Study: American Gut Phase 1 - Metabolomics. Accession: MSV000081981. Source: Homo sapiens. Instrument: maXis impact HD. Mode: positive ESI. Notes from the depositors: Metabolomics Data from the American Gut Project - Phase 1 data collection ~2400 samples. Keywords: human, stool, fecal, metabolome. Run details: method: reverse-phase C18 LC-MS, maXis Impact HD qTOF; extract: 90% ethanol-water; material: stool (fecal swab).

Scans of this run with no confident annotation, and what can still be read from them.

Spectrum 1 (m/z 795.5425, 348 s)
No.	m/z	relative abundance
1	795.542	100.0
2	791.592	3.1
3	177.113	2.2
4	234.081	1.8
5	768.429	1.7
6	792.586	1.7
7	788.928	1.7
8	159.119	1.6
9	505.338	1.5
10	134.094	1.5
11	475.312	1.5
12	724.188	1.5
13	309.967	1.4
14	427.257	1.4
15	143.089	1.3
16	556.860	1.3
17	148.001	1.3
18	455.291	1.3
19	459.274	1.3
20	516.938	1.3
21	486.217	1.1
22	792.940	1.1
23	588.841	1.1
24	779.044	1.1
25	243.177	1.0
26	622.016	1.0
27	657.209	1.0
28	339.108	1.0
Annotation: Ion formula probably C39H80NaO14+. This ion alone may not settle the call.

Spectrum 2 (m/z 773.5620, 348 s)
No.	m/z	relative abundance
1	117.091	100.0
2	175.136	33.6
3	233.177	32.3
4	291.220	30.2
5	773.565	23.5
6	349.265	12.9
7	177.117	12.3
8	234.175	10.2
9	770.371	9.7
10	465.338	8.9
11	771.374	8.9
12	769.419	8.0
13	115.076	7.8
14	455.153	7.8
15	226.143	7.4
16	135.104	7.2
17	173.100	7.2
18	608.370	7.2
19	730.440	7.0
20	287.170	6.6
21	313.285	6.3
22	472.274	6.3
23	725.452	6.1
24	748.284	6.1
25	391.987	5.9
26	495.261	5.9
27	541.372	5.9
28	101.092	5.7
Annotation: Ion formula probably C39H81O14+. This scan alone may not settle the call.

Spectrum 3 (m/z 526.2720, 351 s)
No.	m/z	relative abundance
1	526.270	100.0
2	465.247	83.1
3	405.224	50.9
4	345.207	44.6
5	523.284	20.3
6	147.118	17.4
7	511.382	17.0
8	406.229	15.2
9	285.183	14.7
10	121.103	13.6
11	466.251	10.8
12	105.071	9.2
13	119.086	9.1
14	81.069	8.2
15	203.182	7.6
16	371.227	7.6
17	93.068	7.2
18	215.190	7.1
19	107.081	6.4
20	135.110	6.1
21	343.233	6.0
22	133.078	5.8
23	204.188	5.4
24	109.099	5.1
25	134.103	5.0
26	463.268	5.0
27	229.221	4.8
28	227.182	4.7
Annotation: Small ions: 119.086 C9H11+, 107.081 C3H11N2O2+, 81.069 C6H9+. No formula scored well. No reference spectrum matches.

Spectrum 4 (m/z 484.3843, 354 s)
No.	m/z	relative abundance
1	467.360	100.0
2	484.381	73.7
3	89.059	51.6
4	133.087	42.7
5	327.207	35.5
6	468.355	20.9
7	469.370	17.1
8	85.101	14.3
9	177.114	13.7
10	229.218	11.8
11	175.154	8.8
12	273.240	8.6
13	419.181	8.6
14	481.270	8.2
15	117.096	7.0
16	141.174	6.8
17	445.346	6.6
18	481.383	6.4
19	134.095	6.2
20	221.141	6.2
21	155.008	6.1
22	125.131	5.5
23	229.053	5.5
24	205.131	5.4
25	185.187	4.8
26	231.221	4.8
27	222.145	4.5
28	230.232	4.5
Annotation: Ion formula probably C24H54NO8+. This scan alone may not settle the call.

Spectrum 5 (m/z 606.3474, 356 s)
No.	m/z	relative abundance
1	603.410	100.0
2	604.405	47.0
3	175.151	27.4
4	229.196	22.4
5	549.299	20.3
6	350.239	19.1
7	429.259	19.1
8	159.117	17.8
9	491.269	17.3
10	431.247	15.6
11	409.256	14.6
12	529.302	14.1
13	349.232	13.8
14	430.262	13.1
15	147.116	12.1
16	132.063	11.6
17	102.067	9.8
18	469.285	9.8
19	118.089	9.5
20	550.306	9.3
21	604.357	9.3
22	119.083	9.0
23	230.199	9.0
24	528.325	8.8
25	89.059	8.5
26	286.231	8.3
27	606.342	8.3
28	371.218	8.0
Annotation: Ion formula probably C29H52NO12+. This scan alone may not settle the call.

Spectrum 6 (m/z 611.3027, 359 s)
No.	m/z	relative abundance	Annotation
1	611.304	100.0	C29H48NaO12+ (precursor)
2	551.281	16.8	C27H44NaO10+ (C2H4O2 lost)
3	609.327	15.7
4	491.260	9.4
5	431.240	8.1	C23H36NaO6+ (C6H12O6 lost)
6	552.295	4.9	C29H44O10+•
7	371.220	3.6	C21H32NaO4+
8	173.134	3.4
9	489.277	3.4
10	492.263	3.0
11	131.087	2.9
12	121.102	2.5	C9H13+
13	549.303	2.4	C28H46NaO9+ (CH2O3 lost)
14	608.317	2.4
15	117.072	2.2
16	311.195	2.1
17	171.117	2.1	C13H15+
18	161.131	1.9	C12H17+
19	159.120	1.9
20	230.202	1.7	C17H26+•
21	432.246	1.7	C23H37NaO6+•
22	148.121	1.5
23	324.388	1.5
24	119.085	1.4	C9H11+
25	124.044	1.4
26	177.114	1.3
27	187.148	1.3	C14H19+
28	162.148	1.3
Annotation: Ion formula probably C29H48NaO12+. This scan alone may not settle the call.

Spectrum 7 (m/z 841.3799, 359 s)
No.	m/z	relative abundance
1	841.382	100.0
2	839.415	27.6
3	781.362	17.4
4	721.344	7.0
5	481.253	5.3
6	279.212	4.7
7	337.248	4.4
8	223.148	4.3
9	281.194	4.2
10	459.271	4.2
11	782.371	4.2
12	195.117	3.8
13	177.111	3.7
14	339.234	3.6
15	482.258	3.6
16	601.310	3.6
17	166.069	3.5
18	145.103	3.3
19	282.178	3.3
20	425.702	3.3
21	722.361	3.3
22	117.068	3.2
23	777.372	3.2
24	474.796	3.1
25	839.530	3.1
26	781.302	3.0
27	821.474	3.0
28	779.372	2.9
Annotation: Ion formula probably C39H62NaO18+. This ion alone may not settle the call.

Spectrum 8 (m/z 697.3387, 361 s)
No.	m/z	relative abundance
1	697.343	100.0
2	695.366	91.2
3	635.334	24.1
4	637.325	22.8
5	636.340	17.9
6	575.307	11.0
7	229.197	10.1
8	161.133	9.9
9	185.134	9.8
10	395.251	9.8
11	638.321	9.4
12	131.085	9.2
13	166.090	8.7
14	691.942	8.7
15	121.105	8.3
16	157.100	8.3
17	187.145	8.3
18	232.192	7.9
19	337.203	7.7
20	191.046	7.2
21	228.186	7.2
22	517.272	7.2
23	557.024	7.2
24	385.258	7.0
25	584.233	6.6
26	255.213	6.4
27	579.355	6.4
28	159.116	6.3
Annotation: Ion formula probably C33H54NaO14+. This scan alone may not settle the call.

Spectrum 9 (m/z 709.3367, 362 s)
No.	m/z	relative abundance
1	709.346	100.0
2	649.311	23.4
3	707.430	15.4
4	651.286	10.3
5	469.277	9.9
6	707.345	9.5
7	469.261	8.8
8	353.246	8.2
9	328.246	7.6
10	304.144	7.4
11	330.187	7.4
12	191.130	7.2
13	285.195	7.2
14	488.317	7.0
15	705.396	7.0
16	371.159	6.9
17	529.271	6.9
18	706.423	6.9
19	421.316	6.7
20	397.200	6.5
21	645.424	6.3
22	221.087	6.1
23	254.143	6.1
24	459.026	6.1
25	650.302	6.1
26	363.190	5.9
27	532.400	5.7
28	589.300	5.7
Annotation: Neutral losses: C2H4O2 to 649.311, C6H12O6 to 529.271. No formula scored well. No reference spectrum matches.

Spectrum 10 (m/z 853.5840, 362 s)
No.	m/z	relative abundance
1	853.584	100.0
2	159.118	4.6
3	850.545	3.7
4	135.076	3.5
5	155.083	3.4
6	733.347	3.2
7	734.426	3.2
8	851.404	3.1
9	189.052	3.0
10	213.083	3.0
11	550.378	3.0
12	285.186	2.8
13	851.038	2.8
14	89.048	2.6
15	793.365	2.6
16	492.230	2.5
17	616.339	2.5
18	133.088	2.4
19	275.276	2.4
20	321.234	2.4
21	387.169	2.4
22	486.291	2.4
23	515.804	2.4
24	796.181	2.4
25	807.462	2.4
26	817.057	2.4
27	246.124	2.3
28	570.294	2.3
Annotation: Ion formula probably C42H86NaO15+. This ion alone may not settle the call.

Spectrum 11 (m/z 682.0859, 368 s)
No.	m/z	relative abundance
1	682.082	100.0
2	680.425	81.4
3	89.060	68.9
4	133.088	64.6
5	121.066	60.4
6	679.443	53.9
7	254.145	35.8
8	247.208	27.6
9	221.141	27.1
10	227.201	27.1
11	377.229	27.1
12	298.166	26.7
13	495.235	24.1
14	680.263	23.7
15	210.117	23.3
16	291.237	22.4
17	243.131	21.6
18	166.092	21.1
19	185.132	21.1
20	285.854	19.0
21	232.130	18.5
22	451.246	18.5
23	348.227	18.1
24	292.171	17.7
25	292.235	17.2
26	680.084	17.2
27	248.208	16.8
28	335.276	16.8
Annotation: Small ions: 121.066 C8H9O+, 89.060 C4H9O2+. Commonly read as 89.060 (polyethylene glycol unit), though other structures fit. No formula scored well. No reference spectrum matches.

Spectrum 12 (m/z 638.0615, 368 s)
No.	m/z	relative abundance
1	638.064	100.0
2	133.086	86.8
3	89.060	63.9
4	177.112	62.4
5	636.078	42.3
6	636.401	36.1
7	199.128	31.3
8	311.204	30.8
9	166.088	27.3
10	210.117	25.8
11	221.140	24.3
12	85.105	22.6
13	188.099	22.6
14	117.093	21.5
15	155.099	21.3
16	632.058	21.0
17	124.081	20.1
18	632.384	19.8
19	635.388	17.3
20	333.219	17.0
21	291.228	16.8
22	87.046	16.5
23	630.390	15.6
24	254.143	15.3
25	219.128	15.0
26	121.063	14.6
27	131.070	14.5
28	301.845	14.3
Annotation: Small ions: 133.086 C6H13O3+, 131.070 C6H11O3+, 89.060 C4H9O2+. Commonly read as 133.086 (polyethylene glycol unit), 89.060 (polyethylene glycol unit), though other structures fit. No formula scored well. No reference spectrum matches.

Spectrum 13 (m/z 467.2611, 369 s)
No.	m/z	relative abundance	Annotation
1	467.263	100.0	C23H40NaO8+ (precursor)
2	407.242	27.3
3	347.218	21.6	C19H32NaO4+ (C4H8O4 lost)
4	465.279	8.5
5	465.242	7.4
6	385.184	7.3
7	199.170	5.5	C12H23O2+
8	287.199	5.2	C17H28NaO2+ (C6H12O6 lost)
9	164.106	3.9
10	229.212	3.9
11	136.122	3.6
12	149.127	3.6
13	408.246	3.6
14	255.027	3.1
15	223.206	3.0	C15H27O+
16	465.205	2.9
17	117.087	2.8
18	151.116	2.8
19	346.201	2.7
20	349.203	2.7
21	409.254	2.6	C21H38NaO6+ (C2H2O2 lost)
22	95.086	2.5	C7H11+
23	150.132	2.5
24	227.200	2.5	C14H27O2+
25	245.090	2.5
26	413.814	2.5
27	435.475	2.5
28	126.954	2.3
Annotation: Ion formula probably C23H40NaO8+.

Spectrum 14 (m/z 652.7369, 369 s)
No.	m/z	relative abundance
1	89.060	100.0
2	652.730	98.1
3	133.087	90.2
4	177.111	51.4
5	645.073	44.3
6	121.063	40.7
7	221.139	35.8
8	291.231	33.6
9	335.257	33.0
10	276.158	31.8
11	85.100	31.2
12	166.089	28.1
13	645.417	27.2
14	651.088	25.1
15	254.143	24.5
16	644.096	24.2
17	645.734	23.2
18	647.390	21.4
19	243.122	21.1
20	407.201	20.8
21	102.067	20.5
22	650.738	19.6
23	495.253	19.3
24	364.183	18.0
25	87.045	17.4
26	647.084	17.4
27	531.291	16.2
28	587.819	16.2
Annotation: Small ions: 89.060 C4H9O2+, 85.100 C6H13+. Commonly read as 89.060 (polyethylene glycol unit), though other structures fit. No formula scored well. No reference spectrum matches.

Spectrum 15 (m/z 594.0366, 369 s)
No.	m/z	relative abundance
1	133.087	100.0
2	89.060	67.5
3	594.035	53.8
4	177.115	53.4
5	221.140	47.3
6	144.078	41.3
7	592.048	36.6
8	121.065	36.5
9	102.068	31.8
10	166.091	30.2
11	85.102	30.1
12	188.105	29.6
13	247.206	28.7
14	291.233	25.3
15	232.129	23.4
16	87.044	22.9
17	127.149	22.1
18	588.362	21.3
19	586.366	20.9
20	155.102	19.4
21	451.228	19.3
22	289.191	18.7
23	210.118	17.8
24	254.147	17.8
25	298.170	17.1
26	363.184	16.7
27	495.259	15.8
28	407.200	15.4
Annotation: Small ions: 121.065 C8H9O+, 89.060 C4H9O2+, 87.044 C4H7O2+, 85.102 C6H13+. Commonly read as 89.060 (polyethylene glycol unit), though other structures fit. No formula scored well. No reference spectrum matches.

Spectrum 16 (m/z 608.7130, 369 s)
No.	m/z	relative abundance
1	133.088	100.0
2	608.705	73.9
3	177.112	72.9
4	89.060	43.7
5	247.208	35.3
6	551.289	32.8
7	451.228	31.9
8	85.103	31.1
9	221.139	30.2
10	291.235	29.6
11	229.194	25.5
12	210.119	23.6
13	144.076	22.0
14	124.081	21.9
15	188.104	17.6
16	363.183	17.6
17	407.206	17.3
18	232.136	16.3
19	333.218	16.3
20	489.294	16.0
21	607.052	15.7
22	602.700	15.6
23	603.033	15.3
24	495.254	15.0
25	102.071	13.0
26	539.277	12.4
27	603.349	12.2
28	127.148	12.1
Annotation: Small ions: 144.076 C5H10N3O2+, 127.148 C9H19+, 89.060 C4H9O2+. Commonly read as 89.060 (polyethylene glycol unit), though other structures fit. No formula scored well. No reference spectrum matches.

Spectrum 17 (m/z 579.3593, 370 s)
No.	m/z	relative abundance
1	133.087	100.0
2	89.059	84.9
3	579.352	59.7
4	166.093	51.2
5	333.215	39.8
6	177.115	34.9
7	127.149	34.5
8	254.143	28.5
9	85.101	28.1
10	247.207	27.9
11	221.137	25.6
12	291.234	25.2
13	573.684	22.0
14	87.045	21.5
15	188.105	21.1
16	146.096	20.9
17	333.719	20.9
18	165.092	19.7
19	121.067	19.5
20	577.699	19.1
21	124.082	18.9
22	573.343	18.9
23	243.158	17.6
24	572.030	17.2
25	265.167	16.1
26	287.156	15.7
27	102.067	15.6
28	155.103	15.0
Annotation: Small ions: 146.096 C10H12N+, 89.059 C4H9O2+, 87.045 C4H7O2+, 85.101 C6H13+. Commonly read as 89.059 (polyethylene glycol unit), though other structures fit. No formula scored well. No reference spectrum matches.

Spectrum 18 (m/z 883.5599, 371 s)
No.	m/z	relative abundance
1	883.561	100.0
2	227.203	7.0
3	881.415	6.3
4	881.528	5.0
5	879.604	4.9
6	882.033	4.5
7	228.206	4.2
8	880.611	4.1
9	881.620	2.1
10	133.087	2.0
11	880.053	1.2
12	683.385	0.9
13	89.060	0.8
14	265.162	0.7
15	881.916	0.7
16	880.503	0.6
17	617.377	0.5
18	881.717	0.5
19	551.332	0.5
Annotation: Ion formula probably C42H84NaO17+.

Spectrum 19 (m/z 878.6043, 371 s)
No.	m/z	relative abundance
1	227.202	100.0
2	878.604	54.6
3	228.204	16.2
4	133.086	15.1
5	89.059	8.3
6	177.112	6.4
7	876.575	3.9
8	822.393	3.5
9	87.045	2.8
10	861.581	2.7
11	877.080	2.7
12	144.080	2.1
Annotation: Ion formula probably C42H88NO17+. This ion alone may not settle the call.
